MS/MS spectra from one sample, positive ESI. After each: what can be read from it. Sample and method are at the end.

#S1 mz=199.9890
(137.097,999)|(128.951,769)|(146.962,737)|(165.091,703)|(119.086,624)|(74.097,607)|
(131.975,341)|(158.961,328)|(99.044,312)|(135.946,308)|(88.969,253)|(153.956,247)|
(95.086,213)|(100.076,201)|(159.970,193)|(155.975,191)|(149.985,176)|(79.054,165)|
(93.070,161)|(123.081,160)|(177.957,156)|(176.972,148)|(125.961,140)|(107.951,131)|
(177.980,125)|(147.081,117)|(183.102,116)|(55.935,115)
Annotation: Probably not a sample metabolite as such: iron adduct ion, FeC6H7N3Na+. Confidence 0.96. RT = 119 s

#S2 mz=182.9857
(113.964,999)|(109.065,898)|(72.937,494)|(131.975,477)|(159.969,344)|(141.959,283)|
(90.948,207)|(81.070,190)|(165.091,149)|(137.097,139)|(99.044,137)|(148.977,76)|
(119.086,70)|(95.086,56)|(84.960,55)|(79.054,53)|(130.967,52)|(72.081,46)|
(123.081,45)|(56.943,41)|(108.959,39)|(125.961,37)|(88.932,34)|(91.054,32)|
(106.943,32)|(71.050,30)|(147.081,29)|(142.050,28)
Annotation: Likely inorganic or metal-containing ion. A better scan would help confirm this. Confidence 0.78. RT = 120 s

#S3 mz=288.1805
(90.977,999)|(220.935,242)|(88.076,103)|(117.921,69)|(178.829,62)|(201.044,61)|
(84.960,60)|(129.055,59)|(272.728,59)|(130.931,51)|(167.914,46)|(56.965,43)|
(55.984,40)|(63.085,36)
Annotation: By mass alone: 129.055 C6H9O3+, 88.076 C4H10NO+. RT = 120 s

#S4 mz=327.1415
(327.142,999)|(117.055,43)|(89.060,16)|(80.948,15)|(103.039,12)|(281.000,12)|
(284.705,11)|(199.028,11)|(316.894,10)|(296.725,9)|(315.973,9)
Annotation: By mass alone: 117.055 C5H9O3+, 103.039 C4H7O3+, 89.060 C4H9O2+. Often a marker: 89.060 (polyethylene glycol unit); isomers are possible. RT = 121 s

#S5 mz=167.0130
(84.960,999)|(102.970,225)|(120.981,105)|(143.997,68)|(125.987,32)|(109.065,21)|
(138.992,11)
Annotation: Likely inorganic or metal-containing ion. Confidence 0.80. RT = 122 s

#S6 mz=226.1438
(109.101,999) C8H13+|(162.008,563)|(90.977,389)|(84.960,378)|(123.117,328) C9H15+|(76.040,296) C2H6NO2+|
(143.997,276)|(161.970,241)|(226.144,205) C12H20NO3+ precursor|(180.139,146) C11H18NO+ (CH2O2 lost)|(163.003,145)|(95.049,138) C6H7O+|
(114.956,135)|(81.070,131) C6H9+|(107.086,111) C8H11+|(191.107,106) C12H15O2+ (H2O + NH3 lost)|(67.055,101) C5H7+|(151.076,91) C9H11O2+ (C3H9NO lost)|
(69.070,91) C5H9+|(151.112,82) C10H15O+ (C2H5NO2 lost)|(115.964,81)|(132.967,80)|(209.117,80) C12H17O3+ (NH3 lost)|(83.049,76) C5H7O+|
(110.105,76)|(158.081,74) C7H12NO3+ (C5H8 lost)|(143.959,66)|(168.102,65) C9H14NO2+ (C3H6O lost)
Annotation: Ion C12H20NO3+, likely [M+H]+ of C12H19NO3; structure open. Class: Carboxylic acids and derivatives. Confidence 0.73. RT = 123 s

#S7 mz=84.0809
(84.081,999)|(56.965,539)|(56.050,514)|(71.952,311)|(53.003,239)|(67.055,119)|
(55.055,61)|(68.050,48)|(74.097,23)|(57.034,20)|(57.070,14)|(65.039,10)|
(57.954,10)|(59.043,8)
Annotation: Composition C5H10N+; not identified further. RT = 123 s

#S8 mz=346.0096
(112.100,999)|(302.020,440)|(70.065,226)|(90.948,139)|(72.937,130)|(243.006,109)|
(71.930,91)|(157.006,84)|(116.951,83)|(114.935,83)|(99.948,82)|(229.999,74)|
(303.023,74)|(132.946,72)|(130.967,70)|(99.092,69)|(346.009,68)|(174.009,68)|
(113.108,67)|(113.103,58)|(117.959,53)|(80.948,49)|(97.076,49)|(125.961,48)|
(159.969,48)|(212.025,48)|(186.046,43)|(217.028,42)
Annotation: Probably not a sample metabolite as such: iron adduct ion, FeC10H14N2O8+. Confidence 0.67. RT = 124 s

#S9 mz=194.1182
(194.118,999) C11H16NO2+ precursor|(135.044,441) C8H7O2+ (C3H9N lost)|(58.066,152) C3H8N+|(105.037,67)|(87.044,50) C4H7O2+|(136.048,39)|
(113.964,32)|(71.952,29)|(149.096,24) C10H13O+ (CH3NO lost)|(91.054,23) C7H7+|(107.049,21) C7H7O+ (C4H9NO lost)|(130.989,20)|
(153.055,17)|(176.144,16)|(76.040,16)|(130.017,16)|(149.962,15)|(69.045,14)|
(131.975,14)|(134.061,12)|(112.979,12)|(152.071,8)|(172.978,8)|(89.060,7)|
(177.092,7)|(149.060,6)|(170.958,6)|(125.964,6)
Annotation: Ion C11H16NO2+, likely [M]+ of C11H16NO2; structure open. Confidence 0.82. RT = 124 s.
Ranked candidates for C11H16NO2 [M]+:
  52% (4-carboxyphenyl)methyl-trimethylazanium, C[N+](C)(C)Cc1ccc(C(=O)O)cc1
  6% (3-carboxyphenyl)methyl-trimethylazanium, C[N+](C)(C)Cc1cccc(C(=O)O)c1
  42% something else

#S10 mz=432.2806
(89.060,999) C4H9O2+ from *CCOCCO|(133.086,613) C6H13O3+ from *CCOCCOCCO|(177.113,150) C8H17O4+ from *CCOCCOCCOCCO|(415.254,125) C18H39O10+ (NH3 lost)|(87.044,60) C4H7O2+|(90.063,44)|
(134.090,43)|(416.257,29)|(221.139,27)|(131.071,24)|(178.116,17)|(283.175,17)|
(107.070,16)|(371.228,16)|(175.097,12)|(239.149,12)|(73.065,10)
Annotation: [M+NH4]+ of C18H38O10, probably Nonaethylene glycol, OCCOCCOCCOCCOCCOCCOCCOCCOCCO. Class: Organooxygen compounds. Confidence 0.88. RT = 125 s.
Ranked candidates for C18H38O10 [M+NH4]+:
  88% Nonaethylene glycol, OCCOCCOCCOCCOCCOCCOCCOCCOCCO
  12% something else

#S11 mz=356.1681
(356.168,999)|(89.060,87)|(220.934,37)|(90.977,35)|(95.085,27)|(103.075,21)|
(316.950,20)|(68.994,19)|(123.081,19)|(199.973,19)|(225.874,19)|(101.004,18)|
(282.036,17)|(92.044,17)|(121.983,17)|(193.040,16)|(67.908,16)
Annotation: By mass alone: 123.081 C8H11O+, 95.085 C7H11+, 89.060 C4H9O2+. Often a marker: 89.060 (polyethylene glycol unit); isomers are possible. RT = 125 s

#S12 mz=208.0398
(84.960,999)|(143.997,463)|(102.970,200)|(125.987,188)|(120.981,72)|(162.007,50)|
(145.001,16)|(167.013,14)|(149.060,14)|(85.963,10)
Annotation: Probably not a sample metabolite as such: calcium adduct ion, CaC7H10N3O2+. Confidence 0.80. RT = 126 s

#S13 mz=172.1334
(109.101,999) C8H13+ (CH5NO2 lost)|(67.055,505) C5H7+|(148.977,351)|(149.941,187)|(150.014,171)|(130.967,160)|
(155.107,129) C9H15O2+ (NH3 lost)|(110.105,108)|(95.086,108) C7H11+ (C2H7NO2 lost)|(81.070,82) C6H9+ (C3H9NO2 lost)|(122.020,82)|(125.961,81)|
(137.096,76) C9H13O+ (H2O + NH3 lost)|(119.086,69) C9H11+ (2 H2O + NH3 lost)|(83.086,63) C6H11+ (C3H7NO2 lost)|(86.097,59)|(107.951,59)|(90.903,57)|
(111.081,54) C7H11O+ (C2H7NO lost)|(71.049,50) C4H7O+|(89.071,47)|(131.930,45)|(93.070,45) C7H9+ (C2H9NO2 lost)|(89.940,44)|
(172.134,44) C9H18NO2+ precursor|(59.050,42) C3H7O+|(149.962,40)|(130.087,36)
Annotation: Ion C9H18NO2+, likely [M+NH4]+ of C9H14O2; structure open. Confidence 0.86. RT = 126 s

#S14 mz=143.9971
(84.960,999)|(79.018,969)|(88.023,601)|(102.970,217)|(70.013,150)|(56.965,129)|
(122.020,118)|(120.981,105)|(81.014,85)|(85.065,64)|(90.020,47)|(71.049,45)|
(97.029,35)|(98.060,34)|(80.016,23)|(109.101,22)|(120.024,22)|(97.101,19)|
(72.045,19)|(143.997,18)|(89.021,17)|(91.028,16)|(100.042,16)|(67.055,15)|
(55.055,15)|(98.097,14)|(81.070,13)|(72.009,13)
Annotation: By mass alone: 79.018 C5H3O+. RT = 128 s

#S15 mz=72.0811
(72.081,999) C4H10N+ precursor|(55.055,828) C4H7+ (NH3 lost)|(57.058,211)|(56.058,30)|(56.050,19)|(53.039,18)
Annotation: Composition C4H10N+; not identified further. Confidence 1.00. RT = 128 s

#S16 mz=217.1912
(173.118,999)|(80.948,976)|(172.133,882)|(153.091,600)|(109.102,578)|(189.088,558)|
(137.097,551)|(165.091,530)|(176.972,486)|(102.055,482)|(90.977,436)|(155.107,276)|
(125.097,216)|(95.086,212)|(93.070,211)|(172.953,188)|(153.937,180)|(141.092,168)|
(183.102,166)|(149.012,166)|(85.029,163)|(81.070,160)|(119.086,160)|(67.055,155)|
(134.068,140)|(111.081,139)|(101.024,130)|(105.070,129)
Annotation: Possibly a dimer of the ion at 109.102. Losses from the precursor: C2H7N to 172.133. By mass alone: 172.133 C9H18NO2+, 109.102 C8H13+, 102.055 C4H8NO2+, 95.086 C7H11+, 81.070 C6H9+, 67.055 C5H7+. RT = 129 s

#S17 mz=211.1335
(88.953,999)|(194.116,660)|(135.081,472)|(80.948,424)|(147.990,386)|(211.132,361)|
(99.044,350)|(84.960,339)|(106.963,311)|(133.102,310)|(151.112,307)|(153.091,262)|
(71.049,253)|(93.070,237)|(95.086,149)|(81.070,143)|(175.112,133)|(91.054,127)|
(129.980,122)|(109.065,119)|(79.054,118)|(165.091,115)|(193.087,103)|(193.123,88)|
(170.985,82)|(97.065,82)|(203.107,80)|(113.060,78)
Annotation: Composition C12H19O3+; not identified further. RT = 130 s

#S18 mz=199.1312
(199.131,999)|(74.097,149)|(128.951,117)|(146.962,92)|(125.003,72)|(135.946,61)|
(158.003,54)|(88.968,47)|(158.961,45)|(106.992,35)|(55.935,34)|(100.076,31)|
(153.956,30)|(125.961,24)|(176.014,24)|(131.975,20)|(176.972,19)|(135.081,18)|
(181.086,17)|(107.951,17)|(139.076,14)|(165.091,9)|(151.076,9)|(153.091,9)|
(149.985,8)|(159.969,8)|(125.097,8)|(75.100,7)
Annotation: By mass alone: 125.097 C8H13O+, 74.097 C4H12N+. RT = 131 s

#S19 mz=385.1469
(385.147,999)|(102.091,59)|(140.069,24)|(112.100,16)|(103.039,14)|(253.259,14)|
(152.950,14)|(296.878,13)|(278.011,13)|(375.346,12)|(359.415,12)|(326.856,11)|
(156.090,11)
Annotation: By mass alone: 103.039 C4H7O3+, 102.091 C5H12NO+. RT = 131 s

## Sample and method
Organism or sample type: Mus musculus
MS platform: Q Exactive
Material: blood plasma
Time: 10 weeks
Title: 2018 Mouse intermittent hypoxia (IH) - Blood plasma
